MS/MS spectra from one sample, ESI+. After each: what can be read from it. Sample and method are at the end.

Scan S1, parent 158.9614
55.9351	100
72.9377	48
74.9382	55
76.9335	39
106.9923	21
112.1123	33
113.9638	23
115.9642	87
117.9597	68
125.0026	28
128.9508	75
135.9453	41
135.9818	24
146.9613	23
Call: Reads as inorganic or metal-containing ion. RT 5.9 min.

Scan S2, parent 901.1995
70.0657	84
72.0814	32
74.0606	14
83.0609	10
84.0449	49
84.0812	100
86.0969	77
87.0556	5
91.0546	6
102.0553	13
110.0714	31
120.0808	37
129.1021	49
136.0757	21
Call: Small ions: 120.0808 C8H10N+, 102.0553 C4H8NO2+, 91.0546 C7H7+, 87.0556 C3H7N2O+, 86.0969 C5H12N+, 84.0812 C5H10N+, 84.0449 C4H6NO+, 83.0609 C4H7N2+, 74.0606 C3H8NO+, 72.0814 C4H10N+, 70.0657 C4H8N+. RT 5.9 min.

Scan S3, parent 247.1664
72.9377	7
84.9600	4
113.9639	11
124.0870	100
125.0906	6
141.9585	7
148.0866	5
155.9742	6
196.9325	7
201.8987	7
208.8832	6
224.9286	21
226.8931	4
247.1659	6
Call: Best ion formula, uncertain: C12H19N6+. RT 5.8 min.
Annotated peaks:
- 124.0870 C6H10N3+ loss of C6H9N3
- 148.0866 C8H10N3+ loss of C4H9N3
- 247.1659 C12H19N6+ precursor

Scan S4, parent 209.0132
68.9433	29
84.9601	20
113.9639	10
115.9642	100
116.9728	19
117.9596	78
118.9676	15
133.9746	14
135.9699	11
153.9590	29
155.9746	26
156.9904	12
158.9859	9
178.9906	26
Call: Reads as inorganic or metal-containing ion. RT 5.6 min.

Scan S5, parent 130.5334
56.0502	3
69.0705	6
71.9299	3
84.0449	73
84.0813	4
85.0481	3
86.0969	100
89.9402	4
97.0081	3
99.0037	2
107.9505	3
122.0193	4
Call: Unknown. RT 6.1 min.

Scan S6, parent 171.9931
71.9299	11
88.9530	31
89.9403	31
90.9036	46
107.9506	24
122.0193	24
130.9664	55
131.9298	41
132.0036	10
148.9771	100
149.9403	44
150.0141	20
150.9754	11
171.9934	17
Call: Probably not a sample metabolite as such: iron adduct ion, FeC4H8N2O2+. RT 6.0 min.

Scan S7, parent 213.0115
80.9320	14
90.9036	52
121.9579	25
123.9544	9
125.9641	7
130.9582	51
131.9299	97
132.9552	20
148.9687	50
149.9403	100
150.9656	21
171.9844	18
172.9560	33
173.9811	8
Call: Reads as inorganic or metal-containing ion. RT 5.8 min.

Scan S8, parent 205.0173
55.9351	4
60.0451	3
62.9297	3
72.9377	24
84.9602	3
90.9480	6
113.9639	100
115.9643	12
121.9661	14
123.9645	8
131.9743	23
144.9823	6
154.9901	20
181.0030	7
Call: Reads as inorganic or metal-containing ion. RT 5.9 min.

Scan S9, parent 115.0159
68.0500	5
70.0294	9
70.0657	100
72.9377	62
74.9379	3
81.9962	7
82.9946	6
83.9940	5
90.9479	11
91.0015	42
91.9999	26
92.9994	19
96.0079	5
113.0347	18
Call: Unassigned. RT 5.9 min.

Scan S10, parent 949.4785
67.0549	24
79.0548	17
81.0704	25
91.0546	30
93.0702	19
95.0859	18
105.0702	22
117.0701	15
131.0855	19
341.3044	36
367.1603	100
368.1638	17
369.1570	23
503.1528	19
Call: Small ions: 131.0855 C10H11+, 117.0701 C9H9+, 105.0702 C8H9+, 95.0859 C7H11+, 93.0702 C7H9+, 91.0546 C7H7+, 81.0704 C6H9+, 79.0548 C6H7+, 67.0549 C5H7+. RT 5.7 min.

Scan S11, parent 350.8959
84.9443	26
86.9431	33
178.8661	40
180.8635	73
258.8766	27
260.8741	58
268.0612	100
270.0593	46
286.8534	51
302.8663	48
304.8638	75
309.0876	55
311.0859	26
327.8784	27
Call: Reads as inorganic or metal-containing ion. RT 5.8 min.

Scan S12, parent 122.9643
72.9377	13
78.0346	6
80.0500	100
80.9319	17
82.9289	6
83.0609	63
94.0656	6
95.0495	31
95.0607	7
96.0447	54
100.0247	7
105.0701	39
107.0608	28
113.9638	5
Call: Unknown. RT 5.7 min.

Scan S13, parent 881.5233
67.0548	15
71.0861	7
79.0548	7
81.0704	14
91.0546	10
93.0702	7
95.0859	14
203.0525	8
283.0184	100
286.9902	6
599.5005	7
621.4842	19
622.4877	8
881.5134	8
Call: Small ions: 95.0859 C7H11+, 93.0702 C7H9+, 91.0546 C7H7+, 81.0704 C6H9+, 79.0548 C6H7+, 71.0861 C5H11+, 67.0548 C5H7+. RT 5.6 min.

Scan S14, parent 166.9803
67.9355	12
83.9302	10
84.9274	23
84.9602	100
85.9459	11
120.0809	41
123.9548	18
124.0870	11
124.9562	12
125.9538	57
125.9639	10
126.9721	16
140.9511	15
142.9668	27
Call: Reads as inorganic or metal-containing ion. RT 5.7 min.

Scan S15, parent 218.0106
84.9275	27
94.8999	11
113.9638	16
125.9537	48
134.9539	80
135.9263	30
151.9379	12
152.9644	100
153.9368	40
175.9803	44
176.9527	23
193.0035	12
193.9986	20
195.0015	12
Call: Reads as inorganic or metal-containing ion. RT 5.7 min.

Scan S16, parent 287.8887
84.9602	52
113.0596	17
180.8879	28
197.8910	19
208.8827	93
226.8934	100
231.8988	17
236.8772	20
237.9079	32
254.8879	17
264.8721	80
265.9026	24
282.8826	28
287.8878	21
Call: Reads as inorganic or metal-containing ion. RT 5.9 min.

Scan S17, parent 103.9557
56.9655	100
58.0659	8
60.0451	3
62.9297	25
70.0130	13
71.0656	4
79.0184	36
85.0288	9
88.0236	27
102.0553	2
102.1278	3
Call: Unassigned. RT 5.9 min.

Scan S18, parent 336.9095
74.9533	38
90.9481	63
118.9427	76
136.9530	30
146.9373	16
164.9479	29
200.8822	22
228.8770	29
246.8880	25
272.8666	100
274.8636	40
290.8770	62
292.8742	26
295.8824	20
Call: Reads as inorganic or metal-containing ion. RT 5.8 min.

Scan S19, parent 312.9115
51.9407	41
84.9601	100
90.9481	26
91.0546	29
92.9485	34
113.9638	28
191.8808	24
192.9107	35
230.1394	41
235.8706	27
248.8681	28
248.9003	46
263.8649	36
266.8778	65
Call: Best ion formula, uncertain: C8H10Cl5O2+. Some main peaks are unassigned, so the spectrum may be mixed. RT 5.8 min.

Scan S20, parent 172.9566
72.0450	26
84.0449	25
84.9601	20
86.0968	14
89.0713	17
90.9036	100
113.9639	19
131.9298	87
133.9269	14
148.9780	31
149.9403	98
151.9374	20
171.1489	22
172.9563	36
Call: Reads as inorganic or metal-containing ion. RT 5.7 min.

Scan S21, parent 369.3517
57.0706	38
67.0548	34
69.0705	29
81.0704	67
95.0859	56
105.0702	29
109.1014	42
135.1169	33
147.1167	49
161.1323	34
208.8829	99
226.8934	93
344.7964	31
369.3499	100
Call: Ion formula C27H45+; adduct and structure open. RT 5.7 min.
Annotated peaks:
- 57.0706 C4H9+
- 67.0548 C5H7+
- 69.0705 C5H9+
- 81.0704 C6H9+
- 95.0859 C7H11+
- 105.0702 C8H9+
- 109.1014 C8H13+
- 135.1169 C10H15+
- 147.1167 C11H15+
- 161.1323 C12H17+
- 369.3499 C27H45+ precursor
Possible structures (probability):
- Cholestan-3-One, CC(C)CCCC(C)C1CCC2C3CCC4CC(=O)CCC4(C)C3CCC12C as [M+H-H2O]+, p=28%
- 9,10-seco-5,7,10(19)-cholestatriene, C=C1CCCCC1=CC=C1CCCC2(C)C1CCC2C(C)CCCC(C)C as [M+H]+, p=4%
- none of these, p=68%

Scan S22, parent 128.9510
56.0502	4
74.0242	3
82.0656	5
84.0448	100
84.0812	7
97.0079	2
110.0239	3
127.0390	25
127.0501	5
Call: Not annotated. RT 6.0 min.

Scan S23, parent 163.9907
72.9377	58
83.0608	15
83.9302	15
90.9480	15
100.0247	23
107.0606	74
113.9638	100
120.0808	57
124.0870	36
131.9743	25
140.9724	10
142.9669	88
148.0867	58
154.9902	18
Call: Probably not a sample metabolite as such: iron adduct ion, FeC5H6N3+. RT 5.6 min.

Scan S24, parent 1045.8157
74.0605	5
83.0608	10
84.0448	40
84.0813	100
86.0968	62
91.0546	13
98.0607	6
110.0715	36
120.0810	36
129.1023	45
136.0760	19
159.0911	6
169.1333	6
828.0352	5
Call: Small ions: 120.0810 C8H10N+, 98.0607 C5H8NO+, 91.0546 C7H7+, 86.0968 C5H12N+, 84.0813 C5H10N+, 84.0448 C4H6NO+, 83.0608 C4H7N2+. RT 5.9 min.

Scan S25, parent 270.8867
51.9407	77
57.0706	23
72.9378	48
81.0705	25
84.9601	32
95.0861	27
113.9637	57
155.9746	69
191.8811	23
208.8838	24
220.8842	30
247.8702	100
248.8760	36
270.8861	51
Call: Reads as inorganic or metal-containing ion. RT 5.8 min.

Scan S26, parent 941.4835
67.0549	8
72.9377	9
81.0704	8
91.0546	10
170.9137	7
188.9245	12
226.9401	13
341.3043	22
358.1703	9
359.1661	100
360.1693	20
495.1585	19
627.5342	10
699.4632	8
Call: Small ions: 91.0546 C7H7+, 81.0704 C6H9+, 67.0549 C5H7+. RT 5.7 min.

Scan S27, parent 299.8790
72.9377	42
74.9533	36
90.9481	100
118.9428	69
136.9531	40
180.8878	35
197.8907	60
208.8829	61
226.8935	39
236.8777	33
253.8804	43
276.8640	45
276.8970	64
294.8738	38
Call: Reads as inorganic or metal-containing ion. RT 5.8 min.

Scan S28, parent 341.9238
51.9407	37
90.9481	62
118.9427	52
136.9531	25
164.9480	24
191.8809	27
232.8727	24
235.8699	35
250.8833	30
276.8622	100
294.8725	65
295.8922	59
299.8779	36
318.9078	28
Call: Reads as inorganic or metal-containing ion. RT 5.7 min.

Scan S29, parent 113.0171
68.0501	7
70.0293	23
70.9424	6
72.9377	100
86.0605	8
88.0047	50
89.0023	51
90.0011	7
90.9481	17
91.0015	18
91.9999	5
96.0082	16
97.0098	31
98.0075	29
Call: No confident match or formula. RT 6.1 min.

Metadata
MS platform: Q Exactive Plus
Study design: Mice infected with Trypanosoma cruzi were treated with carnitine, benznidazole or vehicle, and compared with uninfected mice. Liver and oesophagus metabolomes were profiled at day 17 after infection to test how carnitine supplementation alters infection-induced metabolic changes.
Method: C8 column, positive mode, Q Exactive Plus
Run type: pooled QC
Data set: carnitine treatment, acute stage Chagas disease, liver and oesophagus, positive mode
